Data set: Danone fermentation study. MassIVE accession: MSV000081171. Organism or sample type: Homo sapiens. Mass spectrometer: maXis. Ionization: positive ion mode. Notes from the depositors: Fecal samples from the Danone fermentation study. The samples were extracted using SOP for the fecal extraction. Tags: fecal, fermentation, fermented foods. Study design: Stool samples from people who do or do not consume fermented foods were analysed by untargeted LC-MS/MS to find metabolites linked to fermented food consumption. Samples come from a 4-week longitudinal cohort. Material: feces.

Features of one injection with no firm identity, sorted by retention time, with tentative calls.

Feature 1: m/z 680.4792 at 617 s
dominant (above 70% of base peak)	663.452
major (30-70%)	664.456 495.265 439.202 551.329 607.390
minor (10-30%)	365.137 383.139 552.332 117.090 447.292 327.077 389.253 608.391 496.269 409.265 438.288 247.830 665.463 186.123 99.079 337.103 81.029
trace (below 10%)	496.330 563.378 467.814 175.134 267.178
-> Likely Tris(2,4-di-tert-butylphenyl)phosphate, CC(C)(C)c1ccc(OP(=O)(Oc2ccc(C(C)(C)C)cc2C(C)(C)C)Oc2ccc(C(C)(C)C)cc2C(C)(C)C)c(C(C)(C)C)c1 (C42H63O4P, [M+NH4]+).

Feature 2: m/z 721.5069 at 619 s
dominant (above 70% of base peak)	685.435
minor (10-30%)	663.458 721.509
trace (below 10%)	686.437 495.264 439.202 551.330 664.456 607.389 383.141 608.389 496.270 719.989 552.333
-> Best ion formula, uncertain: C44H70N2O4P+. Another ion of the same compound would help confirm this. Much of the strong signal is not assigned to this ion.

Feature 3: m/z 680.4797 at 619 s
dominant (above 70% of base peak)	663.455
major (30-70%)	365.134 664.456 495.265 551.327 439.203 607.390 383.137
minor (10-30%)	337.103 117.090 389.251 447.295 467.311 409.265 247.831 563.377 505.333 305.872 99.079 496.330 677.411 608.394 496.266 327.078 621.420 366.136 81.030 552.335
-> Best ion formula, uncertain: C42H67NO4P+. This scan alone may not settle the call.

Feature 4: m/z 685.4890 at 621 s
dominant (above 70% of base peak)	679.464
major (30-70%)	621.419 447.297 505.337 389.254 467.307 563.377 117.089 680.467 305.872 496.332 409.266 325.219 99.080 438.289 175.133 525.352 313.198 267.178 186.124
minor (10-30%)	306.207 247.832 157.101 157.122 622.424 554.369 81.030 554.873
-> By mass alone: 157.101 C12H13+, 99.080 C6H11O+.

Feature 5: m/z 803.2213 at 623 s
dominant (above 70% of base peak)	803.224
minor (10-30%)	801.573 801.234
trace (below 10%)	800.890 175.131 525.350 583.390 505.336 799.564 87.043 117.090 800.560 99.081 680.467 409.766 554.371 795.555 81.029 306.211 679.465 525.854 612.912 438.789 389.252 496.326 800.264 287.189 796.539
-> By mass alone: 117.090 C6H13O2+, 87.043 C4H7O2+.

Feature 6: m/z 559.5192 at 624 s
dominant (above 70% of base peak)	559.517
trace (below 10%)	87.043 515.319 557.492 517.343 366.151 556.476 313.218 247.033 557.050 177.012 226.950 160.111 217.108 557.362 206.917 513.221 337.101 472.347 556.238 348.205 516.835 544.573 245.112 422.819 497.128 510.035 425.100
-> Best ion formula, uncertain: C36H67N2O2+.

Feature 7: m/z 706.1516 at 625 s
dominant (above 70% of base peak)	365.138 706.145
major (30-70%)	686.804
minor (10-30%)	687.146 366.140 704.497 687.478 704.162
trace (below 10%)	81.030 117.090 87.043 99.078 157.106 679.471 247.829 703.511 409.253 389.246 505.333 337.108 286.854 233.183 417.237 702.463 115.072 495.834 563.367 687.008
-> By mass alone: 117.090 C6H13O2+, 87.043 C4H7O2+.

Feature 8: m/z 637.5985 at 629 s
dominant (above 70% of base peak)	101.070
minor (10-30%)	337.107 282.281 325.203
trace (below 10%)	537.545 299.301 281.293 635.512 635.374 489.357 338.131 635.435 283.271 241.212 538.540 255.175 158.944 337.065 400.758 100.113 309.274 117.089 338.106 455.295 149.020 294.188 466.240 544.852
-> Reads as inorganic or metal-containing ion. This scan alone may not settle the call.

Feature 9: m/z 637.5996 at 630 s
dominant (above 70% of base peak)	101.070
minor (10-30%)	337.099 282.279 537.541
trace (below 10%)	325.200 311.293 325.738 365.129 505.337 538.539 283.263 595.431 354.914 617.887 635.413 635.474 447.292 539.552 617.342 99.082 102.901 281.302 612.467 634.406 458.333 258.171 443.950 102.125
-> Reads as inorganic or metal-containing ion. This scan alone may not settle the call.

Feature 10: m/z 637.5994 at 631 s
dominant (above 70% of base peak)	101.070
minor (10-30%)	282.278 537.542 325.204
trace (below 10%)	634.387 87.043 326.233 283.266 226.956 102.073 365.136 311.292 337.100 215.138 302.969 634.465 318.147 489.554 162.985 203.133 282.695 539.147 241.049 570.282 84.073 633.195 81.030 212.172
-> Reads as inorganic or metal-containing ion. This scan alone may not settle the call.

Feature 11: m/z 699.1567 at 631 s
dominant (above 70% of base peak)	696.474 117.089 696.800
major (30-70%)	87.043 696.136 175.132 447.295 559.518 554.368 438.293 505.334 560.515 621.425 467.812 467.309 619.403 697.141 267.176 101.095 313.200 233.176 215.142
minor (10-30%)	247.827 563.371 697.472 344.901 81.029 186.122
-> By mass alone: 101.095 C6H13O+, 87.043 C4H7O2+.

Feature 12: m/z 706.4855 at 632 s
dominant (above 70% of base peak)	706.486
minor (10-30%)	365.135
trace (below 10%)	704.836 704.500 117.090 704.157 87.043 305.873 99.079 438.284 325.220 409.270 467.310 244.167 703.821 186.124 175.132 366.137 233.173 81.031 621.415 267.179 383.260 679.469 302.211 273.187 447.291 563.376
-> Neutral losses: HCN to 679.469. By mass alone: 117.090 C6H13O2+, 87.043 C4H7O2+.

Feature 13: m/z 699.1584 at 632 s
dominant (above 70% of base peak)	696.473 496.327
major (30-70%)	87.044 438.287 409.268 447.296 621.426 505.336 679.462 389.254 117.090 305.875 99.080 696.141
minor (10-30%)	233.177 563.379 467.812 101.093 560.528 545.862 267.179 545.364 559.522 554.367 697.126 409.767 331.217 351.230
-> By mass alone: 117.090 C6H13O2+, 99.080 C6H11O+, 87.044 C4H7O2+.

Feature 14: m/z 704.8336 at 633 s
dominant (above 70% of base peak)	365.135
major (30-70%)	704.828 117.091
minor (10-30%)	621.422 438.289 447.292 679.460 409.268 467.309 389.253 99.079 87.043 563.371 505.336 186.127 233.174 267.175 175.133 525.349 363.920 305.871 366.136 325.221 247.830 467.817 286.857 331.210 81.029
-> By mass alone: 117.091 C6H13O2+, 87.043 C4H7O2+.

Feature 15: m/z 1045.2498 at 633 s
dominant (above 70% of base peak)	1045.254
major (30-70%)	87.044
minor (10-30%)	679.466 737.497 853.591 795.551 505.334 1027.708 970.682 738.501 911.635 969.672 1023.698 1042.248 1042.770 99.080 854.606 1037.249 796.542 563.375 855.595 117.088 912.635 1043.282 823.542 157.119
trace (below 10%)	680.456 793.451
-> By mass alone: 99.080 C6H11O+, 87.044 C4H7O2+.

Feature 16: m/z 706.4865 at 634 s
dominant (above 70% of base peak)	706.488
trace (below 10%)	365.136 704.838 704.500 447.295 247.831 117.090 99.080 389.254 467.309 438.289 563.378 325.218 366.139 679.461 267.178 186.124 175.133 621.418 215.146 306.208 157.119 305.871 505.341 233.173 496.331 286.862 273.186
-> By mass alone: 99.080 C6H11O+.

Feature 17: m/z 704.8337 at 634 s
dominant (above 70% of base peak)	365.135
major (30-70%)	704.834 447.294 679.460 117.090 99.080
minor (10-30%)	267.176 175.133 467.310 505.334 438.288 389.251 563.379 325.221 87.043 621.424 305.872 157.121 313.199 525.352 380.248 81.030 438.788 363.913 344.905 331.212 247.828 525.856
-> By mass alone: 157.121 C9H17O2+, 117.090 C6H13O2+, 99.080 C6H11O+, 87.043 C4H7O2+.

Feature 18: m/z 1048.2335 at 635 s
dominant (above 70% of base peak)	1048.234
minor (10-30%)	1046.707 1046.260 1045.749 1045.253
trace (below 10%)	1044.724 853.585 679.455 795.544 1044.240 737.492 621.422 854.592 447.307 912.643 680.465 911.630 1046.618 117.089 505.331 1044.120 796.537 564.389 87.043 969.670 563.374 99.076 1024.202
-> By mass alone: 87.043 C4H7O2+.

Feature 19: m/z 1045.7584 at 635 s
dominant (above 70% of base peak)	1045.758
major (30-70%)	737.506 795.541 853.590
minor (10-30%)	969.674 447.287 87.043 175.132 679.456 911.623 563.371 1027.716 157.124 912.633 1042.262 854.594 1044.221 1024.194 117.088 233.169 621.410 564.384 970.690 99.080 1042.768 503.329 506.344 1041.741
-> By mass alone: 99.080 C6H11O+, 87.043 C4H7O2+.
